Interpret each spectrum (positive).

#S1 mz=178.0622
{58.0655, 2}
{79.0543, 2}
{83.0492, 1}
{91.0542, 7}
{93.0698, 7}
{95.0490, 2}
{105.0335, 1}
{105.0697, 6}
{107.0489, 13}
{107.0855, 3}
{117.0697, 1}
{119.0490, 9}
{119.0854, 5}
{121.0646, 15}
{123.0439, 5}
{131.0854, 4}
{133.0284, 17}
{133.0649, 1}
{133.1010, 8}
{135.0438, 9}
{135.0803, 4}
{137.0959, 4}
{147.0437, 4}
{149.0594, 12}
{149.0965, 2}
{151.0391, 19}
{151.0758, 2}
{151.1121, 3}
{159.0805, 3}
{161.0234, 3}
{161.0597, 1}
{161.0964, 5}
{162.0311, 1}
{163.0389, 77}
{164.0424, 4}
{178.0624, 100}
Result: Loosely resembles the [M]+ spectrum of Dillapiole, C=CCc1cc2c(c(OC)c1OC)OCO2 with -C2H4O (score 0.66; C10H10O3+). By mass alone: 123.0439 C7H7O2+, 121.0646 C8H9O+, 107.0489 C7H7O+, 105.0697 C8H9+. Retention 130 s.

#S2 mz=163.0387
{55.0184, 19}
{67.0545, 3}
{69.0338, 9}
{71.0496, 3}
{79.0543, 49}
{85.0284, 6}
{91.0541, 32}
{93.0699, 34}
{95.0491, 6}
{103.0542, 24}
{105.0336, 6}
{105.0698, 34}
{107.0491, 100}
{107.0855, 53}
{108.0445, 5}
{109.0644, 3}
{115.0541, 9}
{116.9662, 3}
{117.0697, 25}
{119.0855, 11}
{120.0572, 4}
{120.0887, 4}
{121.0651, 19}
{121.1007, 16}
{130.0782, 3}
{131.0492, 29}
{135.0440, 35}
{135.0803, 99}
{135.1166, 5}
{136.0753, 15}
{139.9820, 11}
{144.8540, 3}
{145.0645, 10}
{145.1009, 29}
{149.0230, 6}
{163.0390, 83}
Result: Composition C9H7O3+; not identified further. Retention 131 s.

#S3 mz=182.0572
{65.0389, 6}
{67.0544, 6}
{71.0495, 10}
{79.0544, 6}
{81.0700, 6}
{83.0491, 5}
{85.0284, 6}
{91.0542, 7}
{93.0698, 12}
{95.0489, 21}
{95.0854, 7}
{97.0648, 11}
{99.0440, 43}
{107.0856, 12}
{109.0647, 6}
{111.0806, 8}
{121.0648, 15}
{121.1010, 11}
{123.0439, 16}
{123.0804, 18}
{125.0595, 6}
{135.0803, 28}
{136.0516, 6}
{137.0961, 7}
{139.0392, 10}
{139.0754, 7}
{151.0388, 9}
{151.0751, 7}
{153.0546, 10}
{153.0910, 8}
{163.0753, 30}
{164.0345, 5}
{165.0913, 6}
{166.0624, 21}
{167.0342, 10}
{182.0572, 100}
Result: Losses from the precursor: CH2O2 to 136.0516. By mass alone: 153.0546 C8H9O3+, 139.0392 C7H7O3+, 125.0595 C7H9O2+, 123.0439 C7H7O2+, 121.0648 C8H9O+, 109.0647 C7H9O+, 99.0440 C5H7O2+, 91.0542 C7H7+, 85.0284 C4H5O2+, 83.0491 C5H7O+, 79.0544 C6H7+, 71.0495 C4H7O+, 67.0544 C5H7+, 65.0389 C5H5+. Commonly read as 91.0542 (benzyl or tropylium), though other structures fit. Retention 132 s.

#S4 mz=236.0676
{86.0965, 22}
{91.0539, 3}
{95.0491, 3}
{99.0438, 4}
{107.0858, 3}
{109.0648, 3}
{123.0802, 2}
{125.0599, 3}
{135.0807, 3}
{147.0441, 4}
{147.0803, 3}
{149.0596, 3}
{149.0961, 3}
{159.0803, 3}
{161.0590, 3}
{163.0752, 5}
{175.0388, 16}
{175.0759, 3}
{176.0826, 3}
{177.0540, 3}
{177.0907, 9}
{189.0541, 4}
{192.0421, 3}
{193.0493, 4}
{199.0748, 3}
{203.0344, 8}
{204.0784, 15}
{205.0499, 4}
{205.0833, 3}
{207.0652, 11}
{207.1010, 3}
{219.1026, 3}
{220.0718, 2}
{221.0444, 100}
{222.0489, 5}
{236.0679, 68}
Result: Ranked ion formulas (unconfirmed): C8H15NO5P+ (74% of fragment height). By mass alone: 86.0965 C5H12N+. Commonly read as 86.0965 (leucine or isoleucine immonium), though other structures fit. Retention 133 s.

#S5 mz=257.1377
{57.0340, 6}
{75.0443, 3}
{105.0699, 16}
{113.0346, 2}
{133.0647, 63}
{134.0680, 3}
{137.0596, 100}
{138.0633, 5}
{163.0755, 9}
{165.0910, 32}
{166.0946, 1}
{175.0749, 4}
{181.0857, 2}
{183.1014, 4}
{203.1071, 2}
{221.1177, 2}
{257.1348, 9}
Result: Tentatively 2-[4-(3-Hydroxypropyl)-2-methoxyphenoxy]-1,3-propanediol, COc1cc(CCCO)ccc1OC(CO)CO (C13H20O5, [M+H]+). Likely class: Phenol ethers. Retention 133 s.
Fragment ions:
  57.0340 C3H5O+
  105.0699 C8H9+
  133.0647 C9H9O+
  137.0596 C8H9O2+
  163.0755 C10H11O2+
  165.0910 C10H13O2+
  175.0749 C11H11O2+
  183.1014 C10H15O3+
Candidates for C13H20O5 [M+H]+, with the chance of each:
  2-[4-(3-Hydroxypropyl)-2-methoxyphenoxy]-1,3-propanediol, COc1cc(CCCO)ccc1OC(CO)CO (0.65)
  not listed (0.35)

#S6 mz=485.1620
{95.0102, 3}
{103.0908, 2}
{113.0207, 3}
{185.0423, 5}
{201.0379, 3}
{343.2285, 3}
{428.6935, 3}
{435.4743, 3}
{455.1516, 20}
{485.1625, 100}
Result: Best ion formula, uncertain: C20H30NaO12+. Retention 134 s.
Fragment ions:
  95.0102 C3H4NaO2+
  113.0207 C3H6NaO3+
  185.0423 C6H10NaO5+
  455.1516 C19H28NaO11+
  485.1625 precursor

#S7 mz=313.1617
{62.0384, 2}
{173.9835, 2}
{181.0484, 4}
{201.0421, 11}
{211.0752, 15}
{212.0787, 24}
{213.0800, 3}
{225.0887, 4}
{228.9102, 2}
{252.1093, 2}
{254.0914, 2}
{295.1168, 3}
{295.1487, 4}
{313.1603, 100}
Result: Best ion formula, uncertain: C14H26NaO6+. This scan alone may not settle the call. Retention 136 s.

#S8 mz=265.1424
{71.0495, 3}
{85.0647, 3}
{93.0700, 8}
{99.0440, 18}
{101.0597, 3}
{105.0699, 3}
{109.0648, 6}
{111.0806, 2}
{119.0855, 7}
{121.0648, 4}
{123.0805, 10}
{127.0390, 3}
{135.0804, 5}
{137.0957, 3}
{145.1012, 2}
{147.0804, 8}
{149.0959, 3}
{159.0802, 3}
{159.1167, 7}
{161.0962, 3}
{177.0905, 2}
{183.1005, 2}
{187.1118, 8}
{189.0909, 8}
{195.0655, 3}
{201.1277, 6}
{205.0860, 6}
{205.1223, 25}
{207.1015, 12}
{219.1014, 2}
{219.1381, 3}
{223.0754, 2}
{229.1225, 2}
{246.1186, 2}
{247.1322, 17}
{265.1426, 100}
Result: Composition C15H21O4+; not identified further. This scan alone may not settle the call. Retention 136 s.
Fragment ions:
  71.0495 C4H7O+
  85.0647 C5H9O+
  93.0700 C7H9+
  99.0440 C5H7O2+
  101.0597 C5H9O2+
  105.0699 C8H9+
  109.0648 C7H9O+
  111.0806 C7H11O+
  119.0855 C9H11+
  121.0648 C8H9O+
  123.0805 C8H11O+
  127.0390 C6H7O3+
  135.0804 C9H11O+
  137.0957 C9H13O+
  145.1012 C11H13+
  147.0804 C10H11O+
  149.0959 C10H13O+
  159.0802 C11H11O+
  159.1167 C12H15+
  161.0962 C11H13O+
  177.0905 C11H13O2+
  187.1118 C13H15O+
  189.0909 C12H13O2+
  195.0655 C10H11O4+
  201.1277 C14H17O+
  205.0860 C12H13O3+
  205.1223 C13H17O2+
  207.1015 C12H15O3+
  219.1014 C13H15O3+
  219.1381 C14H19O2+
  229.1225 C15H17O2+
  247.1322 C15H19O3+
  265.1426 precursor

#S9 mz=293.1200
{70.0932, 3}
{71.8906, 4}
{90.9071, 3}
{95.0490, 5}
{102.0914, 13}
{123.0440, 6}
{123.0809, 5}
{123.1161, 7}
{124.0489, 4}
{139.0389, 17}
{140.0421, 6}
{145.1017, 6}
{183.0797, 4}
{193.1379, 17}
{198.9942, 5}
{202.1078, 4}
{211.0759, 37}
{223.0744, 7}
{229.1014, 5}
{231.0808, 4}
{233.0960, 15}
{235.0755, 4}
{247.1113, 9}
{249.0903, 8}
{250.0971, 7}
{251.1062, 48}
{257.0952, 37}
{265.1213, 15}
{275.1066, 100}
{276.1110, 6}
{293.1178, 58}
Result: By mass alone: 139.0389 C7H7O3+, 123.0440 C7H7O2+, 95.0490 C6H7O+. Retention 138 s.

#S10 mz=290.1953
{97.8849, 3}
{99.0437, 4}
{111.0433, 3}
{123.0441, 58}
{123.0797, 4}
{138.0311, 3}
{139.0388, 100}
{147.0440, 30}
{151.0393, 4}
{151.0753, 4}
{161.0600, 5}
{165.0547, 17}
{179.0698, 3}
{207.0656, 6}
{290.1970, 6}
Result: Best ion formula, uncertain: C14H28NO5+. This scan alone may not settle the call. Retention 138 s.
Fragment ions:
  123.0441 C7H7O2+
  139.0388 C7H7O3+
  147.0440 C9H7O2+
  151.0753 C9H11O2+
  290.1970 precursor

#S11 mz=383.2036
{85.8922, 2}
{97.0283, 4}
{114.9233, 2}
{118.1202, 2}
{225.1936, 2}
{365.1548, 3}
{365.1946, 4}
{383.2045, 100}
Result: Best ion formula, uncertain: C18H32NaO7+. Retention 139 s.

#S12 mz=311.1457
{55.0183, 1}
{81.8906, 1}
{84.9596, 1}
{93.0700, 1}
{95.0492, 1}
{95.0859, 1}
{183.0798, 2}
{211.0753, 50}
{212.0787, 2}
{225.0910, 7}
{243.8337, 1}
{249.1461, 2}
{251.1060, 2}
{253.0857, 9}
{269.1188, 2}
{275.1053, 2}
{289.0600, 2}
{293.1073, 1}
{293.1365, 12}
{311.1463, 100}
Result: Best ion formula, uncertain: C14H24NaO6+. Another ion of the same compound would help confirm this. Retention 140 s.

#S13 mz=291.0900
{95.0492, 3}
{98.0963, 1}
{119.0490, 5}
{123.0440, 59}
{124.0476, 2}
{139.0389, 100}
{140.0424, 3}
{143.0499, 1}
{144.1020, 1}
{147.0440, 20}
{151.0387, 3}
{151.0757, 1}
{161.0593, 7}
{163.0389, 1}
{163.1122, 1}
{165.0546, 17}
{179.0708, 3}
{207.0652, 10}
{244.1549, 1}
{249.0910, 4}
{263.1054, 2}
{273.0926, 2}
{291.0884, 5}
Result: By mass alone: 139.0389 C7H7O3+, 123.0440 C7H7O2+. Retention 141 s.

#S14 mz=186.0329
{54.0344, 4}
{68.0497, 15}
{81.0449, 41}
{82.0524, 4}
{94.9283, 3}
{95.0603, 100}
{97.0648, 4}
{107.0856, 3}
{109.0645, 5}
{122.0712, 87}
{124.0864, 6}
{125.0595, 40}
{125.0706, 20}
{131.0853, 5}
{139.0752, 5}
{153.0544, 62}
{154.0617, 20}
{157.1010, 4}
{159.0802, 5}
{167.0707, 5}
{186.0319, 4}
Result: Composition C6H8N3O2S+; not identified further. This scan alone may not settle the call. Retention 142 s.
Fragment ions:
  68.0497 C4H6N+
  81.0449 C4H5N2+
  95.0603 C5H7N2+
  122.0712 C6H8N3+
  154.0617 C6H8N3O2+
  186.0319 precursor

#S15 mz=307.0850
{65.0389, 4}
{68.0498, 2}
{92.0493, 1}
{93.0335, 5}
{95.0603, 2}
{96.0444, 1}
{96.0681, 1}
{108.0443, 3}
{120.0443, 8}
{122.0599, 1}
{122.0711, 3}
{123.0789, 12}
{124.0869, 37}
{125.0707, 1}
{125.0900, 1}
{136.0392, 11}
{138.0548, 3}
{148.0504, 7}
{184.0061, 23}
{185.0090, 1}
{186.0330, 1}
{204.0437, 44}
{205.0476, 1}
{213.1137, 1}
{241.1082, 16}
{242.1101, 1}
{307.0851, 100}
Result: Likely Cc1cc(C)nc(NS(=O)(=O)c2ccc(NC=O)cc2)n1 (C13H14N4O3S, [M+H]+). Likely class: Benzene and substituted derivatives. Retention 142 s.
Fragment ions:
  65.0389 C5H5+
  68.0498 C4H6N+
  93.0335 C6H5O+
  95.0603 C5H7N2+
  108.0443 C6H6NO+
  120.0443 C7H6NO+ (*c1ccc(NC=O)cc1)
  122.0711 C6H8N3+ (*Nc1nc(C)cc(C)n1)
  123.0789 C6H9N3+•
  124.0869 C6H10N3+ (*Nc1nc(C)cc(C)n1)
  136.0392 C7H6NO2+
  138.0548 C7H8NO2+
  148.0504 C7H6N3O+
  184.0061 C7H6NO3S+ (*S(=O)(=O)c1ccc(NC=O)cc1)
  204.0437 C6H10N3O3S+
  241.1082 C13H13N4O+
  307.0851 precursor
Candidates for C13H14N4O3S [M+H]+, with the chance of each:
  Cc1cc(C)nc(NS(=O)(=O)c2ccc(NC=O)cc2)n1 (0.73)
  not listed (0.27)

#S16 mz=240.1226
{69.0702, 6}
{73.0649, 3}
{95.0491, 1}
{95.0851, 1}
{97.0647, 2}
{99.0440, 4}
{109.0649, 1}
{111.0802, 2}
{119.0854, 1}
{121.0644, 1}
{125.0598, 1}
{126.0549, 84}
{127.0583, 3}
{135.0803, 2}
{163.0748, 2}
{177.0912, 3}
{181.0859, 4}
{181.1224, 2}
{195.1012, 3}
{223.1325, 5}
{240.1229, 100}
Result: Ion C12H18NO4+, likely [M+H]+ of C12H17NO4; structure open. Retention 142 s.
Fragment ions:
  69.0702 C5H9+
  99.0440 C5H7O2+
  126.0549 C6H8NO2+
  181.0859 C10H13O3+
  240.1229 precursor
Candidates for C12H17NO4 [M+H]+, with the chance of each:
  6-(3-hydroxy-2-methyl-4-oxo-1-pyridinyl)hexanoic acid, Cc1c(O)c(=O)ccn1CCCCCC(=O)O (0.19)
  6-(4-hydroxy-2-methyl-6-oxo-1-pyridinyl)hexanoic acid, Cc1cc(O)cc(=O)n1CCCCCC(=O)O (0.03)
  not listed (0.78)

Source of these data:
Sample origin: Homo sapiens
Mass spectrometer: Q Exactive
Time: visit 2
Material: stool
Method: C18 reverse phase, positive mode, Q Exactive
Extract: ethanol-water (9:1)
Treatment: baseline (normal sleep)
Project: ONR Primary - Stool
